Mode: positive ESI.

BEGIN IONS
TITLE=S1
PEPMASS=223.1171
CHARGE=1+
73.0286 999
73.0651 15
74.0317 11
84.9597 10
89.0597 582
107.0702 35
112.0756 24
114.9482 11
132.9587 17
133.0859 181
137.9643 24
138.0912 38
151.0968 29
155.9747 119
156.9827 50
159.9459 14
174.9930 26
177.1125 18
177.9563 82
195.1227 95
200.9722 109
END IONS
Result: [M+H]+ of C9H18O6; a weak lead is 2-[2-[2-(2-hydroxyethoxy)ethoxy]ethoxy]ethyl formate, O=COCCOCCOCCOCCO or something close to it. Likely class: Carboxylic acids and derivatives. Observed at 0.0 min.
Candidates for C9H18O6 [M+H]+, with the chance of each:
  2-[2-[2-(2-hydroxyethoxy)ethoxy]ethoxy]ethyl formate, O=COCCOCCOCCOCCO 0.44
  other 0.56

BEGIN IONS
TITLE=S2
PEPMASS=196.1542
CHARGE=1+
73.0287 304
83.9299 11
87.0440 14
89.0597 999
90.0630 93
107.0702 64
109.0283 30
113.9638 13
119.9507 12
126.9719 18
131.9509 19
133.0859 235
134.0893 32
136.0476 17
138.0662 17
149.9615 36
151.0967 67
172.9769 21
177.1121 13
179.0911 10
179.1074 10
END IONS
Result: [M+NH4]+ of C8H18O4; best candidate, uncertain: 2-[2-(2-Ethoxyethoxy)ethoxy]ethanol, CCOCCOCCOCCO. Likely class: Organooxygen compounds. Observed at 0.2 min.
Candidates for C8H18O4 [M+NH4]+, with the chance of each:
  2-[2-(2-Ethoxyethoxy)ethoxy]ethanol, CCOCCOCCOCCO 0.66
  other 0.34

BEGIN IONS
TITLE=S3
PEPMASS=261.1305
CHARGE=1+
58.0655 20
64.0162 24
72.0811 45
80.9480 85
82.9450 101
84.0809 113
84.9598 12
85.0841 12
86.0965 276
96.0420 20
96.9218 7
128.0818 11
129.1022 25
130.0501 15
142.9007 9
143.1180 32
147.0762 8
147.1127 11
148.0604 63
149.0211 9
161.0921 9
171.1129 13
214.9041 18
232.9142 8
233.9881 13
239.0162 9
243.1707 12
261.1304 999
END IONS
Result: By mass alone: 143.1180 C7H15N2O+, 86.0965 C5H12N+, 84.0809 C5H10N+. Commonly read as 86.0965 (leucine or isoleucine immonium), 84.0809 (lysine or pipecolate immonium), though other structures fit. Observed at 0.4 min.

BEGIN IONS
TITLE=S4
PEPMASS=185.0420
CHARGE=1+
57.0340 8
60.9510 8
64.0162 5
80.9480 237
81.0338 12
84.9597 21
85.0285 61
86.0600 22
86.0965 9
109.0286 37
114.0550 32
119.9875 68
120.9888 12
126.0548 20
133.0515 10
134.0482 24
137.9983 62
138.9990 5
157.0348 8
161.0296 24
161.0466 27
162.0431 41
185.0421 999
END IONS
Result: Tentative composition C6H10NaO5+. Observed at 0.4 min.

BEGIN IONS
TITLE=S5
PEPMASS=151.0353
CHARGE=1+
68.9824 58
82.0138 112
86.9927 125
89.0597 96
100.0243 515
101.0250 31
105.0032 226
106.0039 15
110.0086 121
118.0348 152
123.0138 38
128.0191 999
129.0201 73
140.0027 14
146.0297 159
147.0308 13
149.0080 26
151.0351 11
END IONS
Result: Likely magnesium adduct ion: MgC5H7N2O2+. Observed at 0.4 min.

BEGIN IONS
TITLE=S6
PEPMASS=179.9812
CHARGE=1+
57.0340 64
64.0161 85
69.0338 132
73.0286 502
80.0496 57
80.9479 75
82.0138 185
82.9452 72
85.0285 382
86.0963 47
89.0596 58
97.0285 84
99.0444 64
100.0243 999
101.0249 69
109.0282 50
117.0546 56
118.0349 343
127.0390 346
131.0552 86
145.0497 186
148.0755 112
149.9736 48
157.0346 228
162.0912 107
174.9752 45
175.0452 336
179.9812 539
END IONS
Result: Mass differences fit SO3 to 100.0243. Observed at 0.4 min.

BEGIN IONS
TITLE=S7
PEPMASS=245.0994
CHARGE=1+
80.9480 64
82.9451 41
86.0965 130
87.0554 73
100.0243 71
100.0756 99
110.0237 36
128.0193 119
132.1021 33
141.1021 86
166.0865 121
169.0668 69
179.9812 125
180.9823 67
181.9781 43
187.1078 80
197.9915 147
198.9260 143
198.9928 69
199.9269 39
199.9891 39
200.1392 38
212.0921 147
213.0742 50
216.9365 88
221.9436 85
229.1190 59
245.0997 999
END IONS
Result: Mass differences fit CH4O to 213.0742. By mass alone: 166.0865 C9H12NO2+, 100.0756 C5H10NO+, 86.0965 C5H12N+. Commonly read as 86.0965 (leucine or isoleucine immonium), though other structures fit. Observed at 0.6 min.

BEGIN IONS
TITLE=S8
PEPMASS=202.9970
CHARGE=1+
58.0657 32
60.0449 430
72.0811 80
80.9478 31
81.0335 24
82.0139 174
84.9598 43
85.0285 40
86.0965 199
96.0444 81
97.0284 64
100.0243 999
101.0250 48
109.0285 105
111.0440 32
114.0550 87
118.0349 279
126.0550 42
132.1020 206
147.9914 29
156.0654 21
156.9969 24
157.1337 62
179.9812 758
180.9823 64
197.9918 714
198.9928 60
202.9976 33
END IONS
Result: Likely magnesium adduct ion: MgC4H7N2O4S+. Observed at 0.6 min.

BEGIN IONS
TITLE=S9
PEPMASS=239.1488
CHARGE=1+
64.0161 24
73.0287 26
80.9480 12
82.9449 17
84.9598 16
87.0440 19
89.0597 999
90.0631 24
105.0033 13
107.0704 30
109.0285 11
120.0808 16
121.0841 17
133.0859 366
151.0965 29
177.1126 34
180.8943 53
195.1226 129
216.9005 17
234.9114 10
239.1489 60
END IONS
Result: Likely pentaethylene glycol, OCCOCCOCCOCCOCCO (C10H22O6, [M+H]+). Likely class: Organooxygen compounds. Observed at 0.6 min.
Candidates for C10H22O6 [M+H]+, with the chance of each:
  pentaethylene glycol, OCCOCCOCCOCCOCCO 0.86
  other 0.14

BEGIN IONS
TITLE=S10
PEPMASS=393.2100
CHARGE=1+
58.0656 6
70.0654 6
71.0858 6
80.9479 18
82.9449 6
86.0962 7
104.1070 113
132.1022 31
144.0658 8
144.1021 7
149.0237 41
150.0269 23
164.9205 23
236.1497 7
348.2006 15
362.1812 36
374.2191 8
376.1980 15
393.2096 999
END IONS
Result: Tentative composition C17H30N4NaO5+. This ion alone may not settle the call. Observed at 0.6 min.

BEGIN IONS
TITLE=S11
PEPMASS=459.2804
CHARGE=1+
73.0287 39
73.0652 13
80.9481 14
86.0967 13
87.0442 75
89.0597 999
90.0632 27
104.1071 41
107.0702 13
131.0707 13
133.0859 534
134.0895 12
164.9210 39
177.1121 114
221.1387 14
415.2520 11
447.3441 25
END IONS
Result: Fragment formulas: 177.1121 C8H17O4+, 89.0597 C4H9O2+, 87.0442 C4H7O2+. [M+H]+ of C20H42O11; best candidate, uncertain: decaethylene glycol, OCCOCCOCCOCCOCCOCCOCCOCCOCCOCCO. Likely class: Organooxygen compounds. Observed at 0.7 min.
Candidates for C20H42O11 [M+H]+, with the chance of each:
  decaethylene glycol, OCCOCCOCCOCCOCCOCCOCCOCCOCCOCCO 0.67
  other 0.33

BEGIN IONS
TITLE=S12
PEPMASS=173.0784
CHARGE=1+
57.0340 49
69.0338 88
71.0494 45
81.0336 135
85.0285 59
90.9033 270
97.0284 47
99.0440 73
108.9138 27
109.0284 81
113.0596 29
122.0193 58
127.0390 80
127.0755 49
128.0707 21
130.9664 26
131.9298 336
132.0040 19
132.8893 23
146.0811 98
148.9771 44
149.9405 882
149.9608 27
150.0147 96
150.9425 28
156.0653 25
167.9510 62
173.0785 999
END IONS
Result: Tentative composition C6H14NaO4+. Some main peaks are unassigned, so the spectrum may be mixed. Observed at 0.7 min.

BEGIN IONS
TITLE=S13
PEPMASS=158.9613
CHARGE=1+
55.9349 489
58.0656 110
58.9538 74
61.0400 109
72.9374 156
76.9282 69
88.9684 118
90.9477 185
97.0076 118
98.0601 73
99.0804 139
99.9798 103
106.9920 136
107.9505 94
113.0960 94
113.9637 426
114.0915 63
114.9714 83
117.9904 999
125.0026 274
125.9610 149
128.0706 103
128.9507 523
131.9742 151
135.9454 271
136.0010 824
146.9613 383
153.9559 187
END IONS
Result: Reads as inorganic or metal-containing ion. Observed at 0.7 min.

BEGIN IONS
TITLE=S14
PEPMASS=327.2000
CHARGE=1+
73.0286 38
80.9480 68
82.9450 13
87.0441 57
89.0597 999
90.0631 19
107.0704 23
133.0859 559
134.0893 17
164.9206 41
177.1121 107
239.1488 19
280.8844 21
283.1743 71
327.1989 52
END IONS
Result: Fragment formulas: 283.1743 C12H27O7+, 177.1121 C8H17O4+, 89.0597 C4H9O2+, 87.0441 C4H7O2+. Likely heptaethylene glycol, OCCOCCOCCOCCOCCOCCOCCO (C14H30O8, [M+H]+). Likely class: Organooxygen compounds. Observed at 0.7 min.
Candidates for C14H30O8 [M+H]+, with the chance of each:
  heptaethylene glycol, OCCOCCOCCOCCOCCOCCOCCO 0.73
  other 0.27

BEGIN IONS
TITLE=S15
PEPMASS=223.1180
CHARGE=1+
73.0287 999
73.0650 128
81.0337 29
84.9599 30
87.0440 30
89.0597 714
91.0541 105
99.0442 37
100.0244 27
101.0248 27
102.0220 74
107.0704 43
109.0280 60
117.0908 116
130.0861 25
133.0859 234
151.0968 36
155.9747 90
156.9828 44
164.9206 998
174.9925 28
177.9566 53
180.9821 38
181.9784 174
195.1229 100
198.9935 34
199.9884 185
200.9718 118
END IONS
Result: [M+H]+ of C9H18O6; best candidate, uncertain: 2-[2-[2-(2-hydroxyethoxy)ethoxy]ethoxy]ethyl formate, O=COCCOCCOCCOCCO. Observed at 0.8 min.
Candidates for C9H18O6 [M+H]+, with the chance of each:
  2-[2-[2-(2-hydroxyethoxy)ethoxy]ethoxy]ethyl formate, O=COCCOCCOCCOCCO 0.69
  other 0.31

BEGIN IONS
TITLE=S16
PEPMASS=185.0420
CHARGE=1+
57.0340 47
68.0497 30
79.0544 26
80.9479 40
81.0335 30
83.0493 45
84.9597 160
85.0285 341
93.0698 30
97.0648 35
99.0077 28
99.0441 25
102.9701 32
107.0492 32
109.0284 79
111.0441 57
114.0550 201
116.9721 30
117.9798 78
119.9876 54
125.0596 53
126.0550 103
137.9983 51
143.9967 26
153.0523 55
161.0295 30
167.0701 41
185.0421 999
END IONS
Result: Tentative composition C6H10NaO5+. This scan alone may not settle the call. Observed at 0.8 min.

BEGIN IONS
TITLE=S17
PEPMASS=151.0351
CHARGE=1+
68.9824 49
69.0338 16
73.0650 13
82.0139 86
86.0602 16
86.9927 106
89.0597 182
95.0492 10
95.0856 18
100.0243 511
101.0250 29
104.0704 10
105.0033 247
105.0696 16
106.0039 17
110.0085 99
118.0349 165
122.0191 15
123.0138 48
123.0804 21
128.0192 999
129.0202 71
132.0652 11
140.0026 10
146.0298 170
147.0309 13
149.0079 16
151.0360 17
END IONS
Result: Likely magnesium adduct ion: MgC5H7N2O2+. Observed at 0.8 min.

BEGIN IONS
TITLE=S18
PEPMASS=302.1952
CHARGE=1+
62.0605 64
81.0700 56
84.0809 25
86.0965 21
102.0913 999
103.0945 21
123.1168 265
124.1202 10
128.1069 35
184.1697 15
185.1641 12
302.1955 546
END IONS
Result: Fragment formulas: 123.1168 C9H15+, 102.0913 C5H12NO+, 81.0700 C6H9+, 62.0605 C2H8NO+. [M+H]+ of C15H27NO5; best candidate, uncertain: CC1(C)CC(OC(=O)CCC(=O)O)CC(C)(C)N1CCO. Observed at 0.8 min.
Candidates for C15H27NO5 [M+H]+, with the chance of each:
  CC1(C)CC(OC(=O)CCC(=O)O)CC(C)(C)N1CCO 0.66
  CC1(C)CC(O)CC(C)(C)N1CCOC(=O)CCC(=O)O 0.05
  CCON1C(C)(C)CC(OC(=O)CCC(=O)O)CC1(C)C 0.04
  CC(O)N1C(C)(C)CC(OC(=O)CCC(=O)O)CC1(C)C 0.03
  other 0.22

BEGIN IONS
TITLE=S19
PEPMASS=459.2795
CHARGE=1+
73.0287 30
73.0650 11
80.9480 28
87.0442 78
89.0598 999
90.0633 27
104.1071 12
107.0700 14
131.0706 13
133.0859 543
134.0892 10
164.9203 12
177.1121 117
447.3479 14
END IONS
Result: [M+H]+ of C20H42O11; best candidate, uncertain: decaethylene glycol, OCCOCCOCCOCCOCCOCCOCCOCCOCCOCCO. Likely class: Organooxygen compounds. Observed at 0.9 min.
Candidates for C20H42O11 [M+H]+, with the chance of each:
  decaethylene glycol, OCCOCCOCCOCCOCCOCCOCCOCCOCCOCCO 0.67
  other 0.33

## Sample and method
Source given for the study: environmental samples
Instrument: Q Exactive
Preparation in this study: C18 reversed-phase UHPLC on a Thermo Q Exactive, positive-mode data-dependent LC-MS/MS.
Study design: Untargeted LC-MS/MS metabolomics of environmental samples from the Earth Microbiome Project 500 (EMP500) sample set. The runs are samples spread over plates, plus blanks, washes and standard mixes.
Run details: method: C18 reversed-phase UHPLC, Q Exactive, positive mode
Study: EMP 500 Metabolomics
Tags: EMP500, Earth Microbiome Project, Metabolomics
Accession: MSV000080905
